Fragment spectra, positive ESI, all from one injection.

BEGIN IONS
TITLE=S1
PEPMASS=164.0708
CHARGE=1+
81.0702 3
91.0544 3
93.0701 8 C7H9+ (C2HNO2 lost)
95.0855 3
107.0856 13
108.0808 2
113.9637 3
121.1011 5
135.1168 3
136.0758 100 C8H10NO+ (CO lost)
137.0797 4
140.0706 2
141.9778 4
164.0707 24 C9H10NO2+ precursor
END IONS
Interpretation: Composition C9H10NO2+; not identified further. This scan alone may not settle the call. Retention 170 s.
Possible structures for C9H11NO3 [M+H-H2O]+ (probability): Tyrosine, NC(Cc1ccc(O)cc1)C(=O)O (0.13); 2-(2-imino-6-oxocyclohexylidene)propanoic acid, CC(C(=O)O)=C1C(=N)CCCC1=O (0.05); CC(=O)c1c(CO)cnc(C)c1O (0.04); 3-Hydroxyphenylalanine, NC(Cc1cccc(O)c1)C(=O)O (0.03); none of these (0.75)

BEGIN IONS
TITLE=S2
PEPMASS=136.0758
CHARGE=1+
53.0392 5 C4H5+ (C4H5NO lost)
53.9396 3
55.9350 5
67.0546 10 C5H7+ (C3H3NO lost)
79.0544 5 C6H7+ (C2H3NO lost)
81.0701 9 C6H9+ (C2HNO lost)
82.8854 3
91.0545 14 C7H7+ (CH3NO lost)
93.0570 3
93.0698 16 C7H9+ (HNCO lost)
95.0490 5 C6H7O+ (C2H3N lost)
95.0856 6
107.0856 17
108.0813 4 C7H10N+ (CO lost)
109.1016 8
118.0655 3 C8H8N+ (H2O lost)
119.0860 6
125.9604 4
126.0551 3
126.9553 4
136.0757 100 C8H10NO+ precursor
END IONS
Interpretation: Composition C8H10NO+; not identified further. Retention 170 s.

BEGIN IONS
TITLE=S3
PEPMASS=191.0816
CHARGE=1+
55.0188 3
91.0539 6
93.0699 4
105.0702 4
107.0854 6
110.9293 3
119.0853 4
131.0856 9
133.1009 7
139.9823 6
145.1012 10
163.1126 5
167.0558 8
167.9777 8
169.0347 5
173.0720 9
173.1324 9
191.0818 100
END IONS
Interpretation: Tentative composition C10H11N2O2+. May be an in-source fragment. Retention 171 s.

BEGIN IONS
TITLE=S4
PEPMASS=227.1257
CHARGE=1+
55.0548 4 C4H7+
57.0704 5 C4H9+
69.0702 5 C5H9+
77.9620 1
79.0544 2
81.0702 6 C6H9+
83.0857 7 C6H11+
90.9769 5
93.0699 9 C7H9+
95.0857 7 C7H11+
107.0855 25 C8H11+
109.1015 6 C8H13+
111.0441 2 C6H7O2+
121.0885 2
121.1012 10 C9H13+
125.0597 7 C7H9O2+
133.1020 2
135.1170 6 C10H15+ (H5NaO4 lost)
137.1327 2
139.0753 6 C8H11O2+ (C2H9NaO2 lost)
148.1747 1
149.0966 2 C10H13O+ (H7NaO3 lost)
150.0916 2
153.0914 7 C9H13O2+ (CH7NaO2 lost)
163.1483 50
173.1330 3
191.1425 9
209.1537 30
227.1256 100 C10H20NaO4+ precursor
END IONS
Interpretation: Tentative composition C10H20NaO4+. This spectrum alone may not be enough to confirm it. Retention 172 s.

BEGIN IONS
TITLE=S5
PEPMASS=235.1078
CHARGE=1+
56.9651 4
119.9329 4
147.0916 13 C9H11N2+ (C3H4O3 lost)
147.1180 4 C11H15+ (CN2O3 lost)
171.1177 4
173.0715 4 C10H9N2O+ (C2H6O2 lost)
175.1121 6
189.1022 14 C11H13N2O+ (CH2O2 lost)
191.0816 57 C10H11N2O2+ (C2H4O lost)
198.1118 4
217.0976 76 C12H13N2O2+ (H2O lost)
217.1195 3
235.1085 100 C12H15N2O3+ precursor
END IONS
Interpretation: [M+H]+ of C12H14N2O3; best candidate, uncertain: 4-(2-hydroxyethyl)-6,7-dimethyl-1H-quinoxaline-2,3-dione, Cc1cc2[nH]c(=O)c(=O)n(CCO)c2cc1C. Retention 172 s.
Possible structures for C12H14N2O3 [M+H]+ (probability): 4-(2-hydroxyethyl)-6,7-dimethyl-1H-quinoxaline-2,3-dione, Cc1cc2[nH]c(=O)c(=O)n(CCO)c2cc1C (0.54); none of these (0.46)

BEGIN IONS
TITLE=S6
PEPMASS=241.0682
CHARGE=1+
83.0106 5 C2H4NaO2+
91.0544 6 C7H7+
134.0872 4
143.0271 4
159.0657 31 C7H11O4+ (C2H3NaO2 lost)
181.0474 100 C7H10NaO4+ (C2H4O2 lost)
182.0510 5
241.0684 83 C9H14NaO6+ precursor
END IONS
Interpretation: Likely triacetin, CC(=O)OCC(COC(C)=O)OC(C)=O (C9H14O6, [M+Na]+). Retention 174 s.
Possible structures for C9H14O6 [M+Na]+ (probability): triacetin, CC(=O)OCC(COC(C)=O)OC(C)=O (0.90); none of these (0.10)

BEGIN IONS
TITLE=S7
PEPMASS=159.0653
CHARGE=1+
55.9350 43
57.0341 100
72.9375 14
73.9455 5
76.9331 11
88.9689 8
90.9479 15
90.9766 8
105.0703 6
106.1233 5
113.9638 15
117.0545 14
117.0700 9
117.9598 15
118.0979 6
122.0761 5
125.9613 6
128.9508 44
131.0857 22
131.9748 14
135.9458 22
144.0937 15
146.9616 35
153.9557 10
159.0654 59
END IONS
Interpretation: Tentative composition C7H11O4+. May be an in-source fragment. Retention 175 s.

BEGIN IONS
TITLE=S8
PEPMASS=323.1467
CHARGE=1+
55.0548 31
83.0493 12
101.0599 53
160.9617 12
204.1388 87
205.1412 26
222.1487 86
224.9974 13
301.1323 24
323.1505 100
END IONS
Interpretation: By mass alone: 101.0599 C5H9O2+, 83.0493 C5H7O+, 55.0548 C4H7+. Formula: undetermined. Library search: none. Retention 176 s.

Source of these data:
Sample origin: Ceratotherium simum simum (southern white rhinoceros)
Instrument: Q Exactive
Study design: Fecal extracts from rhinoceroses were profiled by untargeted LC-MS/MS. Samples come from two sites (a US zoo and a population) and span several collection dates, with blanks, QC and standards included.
Extract: methanol-water (1:1)
Sex: female
Material: feces
Health: healthy
Setting: zoo
Latitude and longitude as deposited: 32.88 N, 117.23 W
Method: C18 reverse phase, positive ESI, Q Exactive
Dataset: SD Zoo - Rhino fecal samples 2019
